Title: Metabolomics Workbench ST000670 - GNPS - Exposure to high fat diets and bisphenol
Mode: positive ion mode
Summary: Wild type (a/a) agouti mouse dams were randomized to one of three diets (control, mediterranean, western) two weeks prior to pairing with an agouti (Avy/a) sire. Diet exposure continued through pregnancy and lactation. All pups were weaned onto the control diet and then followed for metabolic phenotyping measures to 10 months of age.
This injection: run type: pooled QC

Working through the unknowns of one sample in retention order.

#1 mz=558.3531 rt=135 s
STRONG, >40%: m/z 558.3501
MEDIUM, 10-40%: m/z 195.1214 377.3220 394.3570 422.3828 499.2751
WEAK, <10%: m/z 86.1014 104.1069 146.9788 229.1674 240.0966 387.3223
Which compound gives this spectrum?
The ion is C27H54NNaO7P+. Another ion of the same compound would help confirm this.

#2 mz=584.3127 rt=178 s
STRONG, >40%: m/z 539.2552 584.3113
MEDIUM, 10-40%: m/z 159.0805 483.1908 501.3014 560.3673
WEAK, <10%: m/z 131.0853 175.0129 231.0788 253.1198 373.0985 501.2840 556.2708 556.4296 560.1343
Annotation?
Mass differences fit C2H7N to 539.2552. By mass alone: 131.0853 C10H11+. No confident formula. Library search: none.

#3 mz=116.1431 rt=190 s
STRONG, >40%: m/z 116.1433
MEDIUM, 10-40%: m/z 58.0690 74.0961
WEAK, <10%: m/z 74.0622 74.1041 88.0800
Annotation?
Likely formula C7H17N ([M+H]+, ion C7H18N+).

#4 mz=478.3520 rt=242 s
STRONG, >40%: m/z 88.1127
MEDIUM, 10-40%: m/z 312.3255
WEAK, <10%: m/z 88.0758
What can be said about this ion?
Best ion formula, uncertain: C26H49NNaO5+. Another ion of the same compound would help confirm this.
Annotated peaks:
- 88.0758 C4H10NO+
- 88.1127 C5H14N+
- 312.3255 C20H42NO+

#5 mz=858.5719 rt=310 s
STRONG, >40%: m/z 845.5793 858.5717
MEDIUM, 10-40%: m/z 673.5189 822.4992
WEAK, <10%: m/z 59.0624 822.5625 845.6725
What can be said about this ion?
Best ion formula, uncertain: C50H76N5O7+. Another ion of the same compound would help confirm this.

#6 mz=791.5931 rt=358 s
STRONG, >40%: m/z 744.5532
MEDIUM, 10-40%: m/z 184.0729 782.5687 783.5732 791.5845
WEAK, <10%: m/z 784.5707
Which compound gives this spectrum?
Likely the lipid PC 34:2;O (C42H80NO9P, [M+NH4]+).
Annotated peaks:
- 184.0729 C5H15NO4P+
- 744.5532 C41H79NO8P+ (loss of CH5NO)
- 791.5845 C42H84N2O9P+ precursor

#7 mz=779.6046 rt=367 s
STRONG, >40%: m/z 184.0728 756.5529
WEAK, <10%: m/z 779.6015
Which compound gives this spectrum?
Best ion formula, uncertain: C45H84N2O6P+. Some main peaks are unassigned, so the spectrum may be mixed.

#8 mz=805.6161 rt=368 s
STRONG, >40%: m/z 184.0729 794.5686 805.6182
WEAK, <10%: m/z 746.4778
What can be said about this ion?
The ion is C47H86N2O6P+.

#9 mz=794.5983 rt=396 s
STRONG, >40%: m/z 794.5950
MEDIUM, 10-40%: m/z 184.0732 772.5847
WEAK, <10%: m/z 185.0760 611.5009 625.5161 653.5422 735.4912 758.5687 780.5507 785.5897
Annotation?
Best ion formula, uncertain: C46H83NO7P+. The selected precursor is its M+2 isotope peak.

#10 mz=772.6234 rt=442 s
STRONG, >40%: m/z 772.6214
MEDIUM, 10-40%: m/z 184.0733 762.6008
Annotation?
Likely formula C44H86NO7P ([M+H]+, ion C44H87NO7P+). Likely class: Glycerophospholipids.
Annotated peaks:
- 184.0733 C5H15NO4P+
- 772.6214 C44H87NO7P+ precursor

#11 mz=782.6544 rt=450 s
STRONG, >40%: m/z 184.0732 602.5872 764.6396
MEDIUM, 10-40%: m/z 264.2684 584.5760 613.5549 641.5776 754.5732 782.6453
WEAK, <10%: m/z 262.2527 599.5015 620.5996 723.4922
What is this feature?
Mass differences fit H2O to 764.6396, C6H12O6 to 602.5872. No confident formula. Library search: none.

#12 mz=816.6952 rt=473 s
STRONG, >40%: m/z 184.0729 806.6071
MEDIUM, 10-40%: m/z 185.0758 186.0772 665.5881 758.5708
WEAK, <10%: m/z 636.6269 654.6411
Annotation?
Likely formula C46H91N2O6P ([M+NH4]+, ion C46H95N3O6P+).

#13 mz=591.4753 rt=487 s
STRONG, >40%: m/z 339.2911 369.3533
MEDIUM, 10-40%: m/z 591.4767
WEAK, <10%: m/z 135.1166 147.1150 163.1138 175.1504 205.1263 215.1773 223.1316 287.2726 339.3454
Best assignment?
Tentatively Cc1ccc(OCCCCCC(=O)OC2CCC3(C)C(=CCC4C3CCC3(C)C(C(C)CCCC(C)C)CCC43)C2)cc1 or a related isomer (C40H62O3, [M+H]+).
Annotated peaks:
- 135.1166 C10H15+
- 223.1316 C13H19O3+
- 287.2726 C21H35+
- 339.2911 C21H39O3+
- 369.3533 C27H45+
- 591.4767 C40H63O3+ precursor
Chance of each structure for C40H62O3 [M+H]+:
- Cc1ccc(OCCCCCC(=O)OC2CCC3(C)C(=CCC4C3CCC3(C)C(C(C)CCCC(C)C)CCC43)C2)cc1: 22%
- CCCCCCOc1ccc(C(=O)OC2CCC3(C)C(=CCC4C3CCC3(C)C(C(C)CCCC(C)C)CCC43)C2)cc1: 20%
- CCCCCCCCC1CCC2C3CC=C4CC(OC(=O)Oc5ccc(CCCCCC)cc5)CCC4(C)C3CCC12C: 8%
- CCCCCCOc1ccccc1C(=O)OC1CCC2(C)C(=CCC3C2CCC2(C)C(C(C)CCCC(C)C)CCC32)C1: 5%
- not listed: 45%

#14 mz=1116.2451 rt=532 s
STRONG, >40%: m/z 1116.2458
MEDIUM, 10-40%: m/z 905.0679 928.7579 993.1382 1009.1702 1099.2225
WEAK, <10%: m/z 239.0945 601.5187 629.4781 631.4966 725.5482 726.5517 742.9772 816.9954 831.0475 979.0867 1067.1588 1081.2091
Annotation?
Mass differences fit NH3 to 1099.2225, H2O + NH3 to 1081.2091. No confident formula. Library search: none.

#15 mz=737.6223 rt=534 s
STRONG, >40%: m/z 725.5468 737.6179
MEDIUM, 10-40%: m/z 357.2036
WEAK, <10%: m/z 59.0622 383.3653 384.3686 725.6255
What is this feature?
Best ion formula, uncertain: C47H81N2O4+. Another ion of the same compound would help confirm this. Some main peaks are unassigned, so the spectrum may be mixed.

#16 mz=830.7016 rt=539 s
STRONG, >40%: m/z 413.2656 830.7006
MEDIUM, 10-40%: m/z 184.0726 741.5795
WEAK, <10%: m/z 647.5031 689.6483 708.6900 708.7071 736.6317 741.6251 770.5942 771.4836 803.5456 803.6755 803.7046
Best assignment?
A weak lead: PC O-40:1, C48H96NO7P, [M+H]+.
Annotated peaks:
- 184.0726 C5H15NO4P+
- 413.2656 C19H42O7P+
- 689.6483 C45H85O4+
- 708.6900 C45H90NO4+
- 736.6317 C45H87NO4P+ (loss of C3H10O3)
- 830.7006 C48H97NO7P+ precursor

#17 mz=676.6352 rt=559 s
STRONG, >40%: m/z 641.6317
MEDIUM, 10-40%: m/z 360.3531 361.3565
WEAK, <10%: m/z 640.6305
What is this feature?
Likely inorganic or metal-containing ion.

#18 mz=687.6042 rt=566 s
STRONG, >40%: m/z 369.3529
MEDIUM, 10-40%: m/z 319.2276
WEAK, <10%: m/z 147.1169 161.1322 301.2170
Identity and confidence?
Ranked ion formulas (unconfirmed): C43H79N2O4+ (score 0.46, explains 100%). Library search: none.

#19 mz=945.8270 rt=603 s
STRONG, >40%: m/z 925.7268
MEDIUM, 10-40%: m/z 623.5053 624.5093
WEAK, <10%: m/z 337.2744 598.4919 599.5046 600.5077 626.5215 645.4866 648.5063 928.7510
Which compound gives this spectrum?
Best ion formula, uncertain: C63H109O5+.

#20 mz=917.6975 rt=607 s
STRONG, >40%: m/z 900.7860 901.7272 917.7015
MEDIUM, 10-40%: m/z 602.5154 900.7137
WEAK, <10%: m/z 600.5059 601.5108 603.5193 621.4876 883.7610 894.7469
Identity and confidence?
The ion is C57H98KO6+. Another ion of the same compound would help confirm this. Some main peaks are unassigned, so the spectrum may be mixed.

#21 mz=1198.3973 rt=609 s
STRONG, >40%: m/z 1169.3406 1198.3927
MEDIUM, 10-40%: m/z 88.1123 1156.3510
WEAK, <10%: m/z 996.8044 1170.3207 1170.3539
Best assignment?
Mass differences fit C3H6 to 1156.3510. By mass alone: 88.1123 C5H14N+. No confident formula. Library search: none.

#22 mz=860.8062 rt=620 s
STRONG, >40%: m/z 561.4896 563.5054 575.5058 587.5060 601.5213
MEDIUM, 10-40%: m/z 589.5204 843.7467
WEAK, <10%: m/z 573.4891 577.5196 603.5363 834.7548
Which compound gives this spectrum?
Best ion formula, uncertain: C55H106NO5+.
Annotated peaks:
- 561.4896 C36H65O4+
- 563.5054 C36H67O4+
- 575.5058 C37H67O4+
- 577.5196 C37H69O4+
- 589.5204 C38H69O4+

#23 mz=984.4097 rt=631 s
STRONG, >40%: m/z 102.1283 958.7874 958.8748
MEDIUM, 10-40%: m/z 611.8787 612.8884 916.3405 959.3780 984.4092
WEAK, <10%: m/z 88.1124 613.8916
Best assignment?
By mass alone: 102.1283 C6H16N+, 88.1124 C5H14N+. No confident formula. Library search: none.

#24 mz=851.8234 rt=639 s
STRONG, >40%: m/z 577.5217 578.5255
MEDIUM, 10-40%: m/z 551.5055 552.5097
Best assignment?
Best ion formula, uncertain: C54H108NO5+.

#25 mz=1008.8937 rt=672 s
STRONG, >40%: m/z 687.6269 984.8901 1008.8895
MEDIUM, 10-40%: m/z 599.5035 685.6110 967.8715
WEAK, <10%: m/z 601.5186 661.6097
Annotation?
Best ion formula, uncertain: C65H118NO6+.
Annotated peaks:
- 599.5035 C39H67O4+
- 601.5186 C39H69O4+
- 661.6097 C43H81O4+
- 685.6110 C45H81O4+
- 687.6269 C45H83O4+
- 967.8715 C63H115O6+ (loss of C2H3N)
- 1008.8895 C65H118NO6+ precursor
